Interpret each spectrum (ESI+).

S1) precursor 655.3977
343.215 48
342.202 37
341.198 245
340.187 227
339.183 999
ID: The ion is C40H56NaO6+. Eluted at 245 s.

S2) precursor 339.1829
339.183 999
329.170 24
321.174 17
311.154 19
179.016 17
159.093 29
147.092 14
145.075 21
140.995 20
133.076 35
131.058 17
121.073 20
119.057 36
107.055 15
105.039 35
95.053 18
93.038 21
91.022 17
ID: Fragments with one fitting formula: 147.092 C9H11N2+, 133.076 C8H9N2+. No confident formula. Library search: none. Eluted at 267 s.

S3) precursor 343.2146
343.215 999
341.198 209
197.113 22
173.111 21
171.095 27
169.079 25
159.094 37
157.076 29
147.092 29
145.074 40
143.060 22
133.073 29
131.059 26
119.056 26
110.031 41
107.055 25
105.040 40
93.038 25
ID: Fragments with one fitting formula: 157.076 C10H9N2+, 147.092 C9H11N2+, 143.060 C9H7N2+. No confident formula. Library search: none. Eluted at 264 s.

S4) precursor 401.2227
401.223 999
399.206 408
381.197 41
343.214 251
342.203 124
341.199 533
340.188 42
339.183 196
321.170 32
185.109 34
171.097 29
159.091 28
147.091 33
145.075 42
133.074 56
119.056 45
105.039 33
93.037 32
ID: Fragments with one fitting formula: 159.091 C10H11N2+, 147.091 C9H11N2+. No confident formula. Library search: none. Eluted at 240 s.

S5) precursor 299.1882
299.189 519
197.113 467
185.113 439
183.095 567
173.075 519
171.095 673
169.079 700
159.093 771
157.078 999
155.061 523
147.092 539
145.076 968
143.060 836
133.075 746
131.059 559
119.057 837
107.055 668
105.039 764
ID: Fragments with one fitting formula: 147.092 C9H11N2+, 145.076 C9H9N2+, 143.060 C9H7N2+. No confident formula. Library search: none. Eluted at 268 s.

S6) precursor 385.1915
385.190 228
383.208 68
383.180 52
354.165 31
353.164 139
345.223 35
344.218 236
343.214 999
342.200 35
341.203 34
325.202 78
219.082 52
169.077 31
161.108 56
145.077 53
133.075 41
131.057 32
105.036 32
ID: Neutral losses: CH4O to 353.164. Fragments with one fitting formula: 161.108 C10H13N2+. No confident formula. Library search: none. Eluted at 242 s.

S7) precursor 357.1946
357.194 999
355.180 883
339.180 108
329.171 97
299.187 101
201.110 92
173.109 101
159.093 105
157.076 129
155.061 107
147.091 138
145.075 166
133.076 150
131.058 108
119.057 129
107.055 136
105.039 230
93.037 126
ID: Fragments with one fitting formula: 157.076 C10H9N2+, 155.061 C10H7N2+, 145.075 C9H9N2+, 133.076 C8H9N2+. No confident formula. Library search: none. Eluted at 271 s.

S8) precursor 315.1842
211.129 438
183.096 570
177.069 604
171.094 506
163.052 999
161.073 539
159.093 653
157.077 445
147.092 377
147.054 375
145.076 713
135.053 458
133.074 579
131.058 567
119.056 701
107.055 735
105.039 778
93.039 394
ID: Fragments with one fitting formula: 147.092 C9H11N2+, 145.076 C9H9N2+. No confident formula. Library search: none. Eluted at 226 s.

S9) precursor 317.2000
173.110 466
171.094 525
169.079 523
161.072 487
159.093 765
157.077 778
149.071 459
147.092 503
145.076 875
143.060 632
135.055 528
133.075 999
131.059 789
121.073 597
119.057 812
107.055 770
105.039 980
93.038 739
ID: Fragments with one fitting formula: 147.092 C9H11N2+, 145.076 C9H9N2+. No confident formula. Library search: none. Eluted at 254 s.

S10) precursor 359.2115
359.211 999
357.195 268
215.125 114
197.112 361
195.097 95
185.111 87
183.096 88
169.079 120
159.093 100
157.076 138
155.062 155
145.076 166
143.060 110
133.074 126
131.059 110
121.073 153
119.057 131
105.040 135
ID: Fragments with one fitting formula: 157.076 C10H9N2+, 145.076 C9H9N2+. No confident formula. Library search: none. Eluted at 231 s.

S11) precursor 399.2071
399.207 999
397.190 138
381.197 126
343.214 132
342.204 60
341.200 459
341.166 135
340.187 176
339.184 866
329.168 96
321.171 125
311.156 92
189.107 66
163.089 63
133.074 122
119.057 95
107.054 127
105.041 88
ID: Ranked ion formulas (unconfirmed): C18H31N4O4S+ 0.14. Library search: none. Eluted at 263 s.

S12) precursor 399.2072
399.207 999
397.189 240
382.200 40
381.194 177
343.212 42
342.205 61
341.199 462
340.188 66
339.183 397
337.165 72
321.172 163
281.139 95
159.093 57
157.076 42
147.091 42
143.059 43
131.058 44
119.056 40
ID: Fragments with one fitting formula: 157.076 C10H9N2+. No confident formula. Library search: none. Eluted at 237 s.

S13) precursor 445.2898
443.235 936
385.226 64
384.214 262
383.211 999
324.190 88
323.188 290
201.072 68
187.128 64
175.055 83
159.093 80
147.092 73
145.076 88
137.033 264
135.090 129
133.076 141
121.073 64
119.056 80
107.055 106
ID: Fragments with one fitting formula: 147.092 C9H11N2+, 145.076 C9H9N2+, 133.076 C8H9N2+. No confident formula. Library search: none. Eluted at 251 s.

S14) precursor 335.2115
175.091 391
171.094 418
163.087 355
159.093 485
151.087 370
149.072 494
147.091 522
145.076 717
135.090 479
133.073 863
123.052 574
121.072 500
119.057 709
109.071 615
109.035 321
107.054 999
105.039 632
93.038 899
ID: Fragments with one fitting formula: 151.087 C8H11N2O+, 147.091 C9H11N2+, 145.076 C9H9N2+. No confident formula. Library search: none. Eluted at 239 s.

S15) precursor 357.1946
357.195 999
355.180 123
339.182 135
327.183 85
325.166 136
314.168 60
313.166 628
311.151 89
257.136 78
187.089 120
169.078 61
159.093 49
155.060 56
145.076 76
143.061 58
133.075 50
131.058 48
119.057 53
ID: Neutral losses: H2O to 339.182, CH2O to 327.183, C2H6O to 311.151. Fragments with one fitting formula: 145.076 C9H9N2+, 143.061 C9H7N2+. No confident formula. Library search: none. Eluted at 251 s.

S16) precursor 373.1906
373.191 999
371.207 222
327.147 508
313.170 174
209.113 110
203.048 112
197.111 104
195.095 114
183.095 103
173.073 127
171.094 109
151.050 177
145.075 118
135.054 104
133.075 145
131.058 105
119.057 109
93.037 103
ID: Neutral losses: C2H6O to 327.147, C2H4O2 to 313.170. Fragments with one fitting formula: 145.075 C9H9N2+. No confident formula. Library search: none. Eluted at 242 s.

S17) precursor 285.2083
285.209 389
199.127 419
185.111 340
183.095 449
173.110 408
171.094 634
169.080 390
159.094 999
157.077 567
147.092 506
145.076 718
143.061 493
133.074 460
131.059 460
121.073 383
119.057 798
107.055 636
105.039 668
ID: Fragments with one fitting formula: 147.092 C9H11N2+, 145.076 C9H9N2+. No confident formula. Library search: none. Eluted at 242 s.

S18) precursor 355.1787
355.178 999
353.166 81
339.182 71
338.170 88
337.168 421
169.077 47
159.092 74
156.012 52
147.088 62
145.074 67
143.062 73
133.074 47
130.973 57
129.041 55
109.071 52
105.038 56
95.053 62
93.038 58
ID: Neutral losses: H2O to 337.168. Ranked ion formulas (unconfirmed): C17H28N2O4P+ 0.72. Top candidate: [M+H]+ of C17H27N2O4P. If C17H28N2O4P+: fragment formulas: 337.168 C17H26N2O3P+, 159.092 C10H11N2+. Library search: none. Eluted at 263 s.

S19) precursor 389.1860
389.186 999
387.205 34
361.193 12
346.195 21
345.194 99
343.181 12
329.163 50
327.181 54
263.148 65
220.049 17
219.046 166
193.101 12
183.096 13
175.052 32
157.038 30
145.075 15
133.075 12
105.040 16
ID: Neutral losses: C2H4O2 to 329.163. No confident formula. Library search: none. Eluted at 262 s.

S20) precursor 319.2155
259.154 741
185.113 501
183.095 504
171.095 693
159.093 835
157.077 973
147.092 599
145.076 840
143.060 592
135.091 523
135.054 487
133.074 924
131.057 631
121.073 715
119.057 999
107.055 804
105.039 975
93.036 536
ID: Fragments with one fitting formula: 147.092 C9H11N2+, 145.076 C9H9N2+, 143.060 C9H7N2+. No confident formula. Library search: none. Eluted at 258 s.

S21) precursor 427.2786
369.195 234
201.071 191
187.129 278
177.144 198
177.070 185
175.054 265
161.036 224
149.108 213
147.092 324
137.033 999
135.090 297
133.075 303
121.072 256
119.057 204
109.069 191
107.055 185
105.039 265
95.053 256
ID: No confident formula. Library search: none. Eluted at 251 s.

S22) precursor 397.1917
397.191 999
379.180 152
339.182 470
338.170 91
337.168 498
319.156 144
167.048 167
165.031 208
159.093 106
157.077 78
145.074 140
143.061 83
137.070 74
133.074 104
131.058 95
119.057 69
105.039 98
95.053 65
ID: Neutral losses: H2O to 379.180. Fragments with one fitting formula: 143.061 C9H7N2+. No confident formula. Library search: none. Eluted at 255 s.

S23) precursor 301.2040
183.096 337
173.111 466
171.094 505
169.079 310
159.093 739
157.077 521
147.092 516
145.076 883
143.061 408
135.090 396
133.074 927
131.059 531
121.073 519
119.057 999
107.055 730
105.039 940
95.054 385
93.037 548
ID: Fragments with one fitting formula: 145.076 C9H9N2+, 143.061 C9H7N2+. No confident formula. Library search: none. Eluted at 238 s.

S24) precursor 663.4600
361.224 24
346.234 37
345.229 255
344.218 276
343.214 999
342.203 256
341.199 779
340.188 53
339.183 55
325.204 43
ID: Ranked ion formulas (unconfirmed): C37H63N2O8+ 0.17. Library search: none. Eluted at 243 s.

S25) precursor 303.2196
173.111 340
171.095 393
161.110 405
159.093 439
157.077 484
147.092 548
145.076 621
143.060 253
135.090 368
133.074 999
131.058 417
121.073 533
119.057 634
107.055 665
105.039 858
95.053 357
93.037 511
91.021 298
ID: Fragments with one fitting formula: 147.092 C9H11N2+, 145.076 C9H9N2+, 143.060 C9H7N2+. No confident formula. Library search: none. Eluted at 224 s.

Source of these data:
Organism: Sarcophyton glaucum
Acquired on: maXis
Study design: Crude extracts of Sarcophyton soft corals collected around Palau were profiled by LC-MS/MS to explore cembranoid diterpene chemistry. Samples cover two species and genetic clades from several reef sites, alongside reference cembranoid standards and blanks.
Sample metadata: strain: S. glaucum clade F; method: C18 reverse phase, ESI positive, maXis; material: soft coral crude extract; setting: Short Drop-Off; latitude and longitude as deposited: 7.27 N, 134.53 E; extract: dichloromethane-methanol (1:1)
Study: Sarcophyton coral samples from Palau
MassIVE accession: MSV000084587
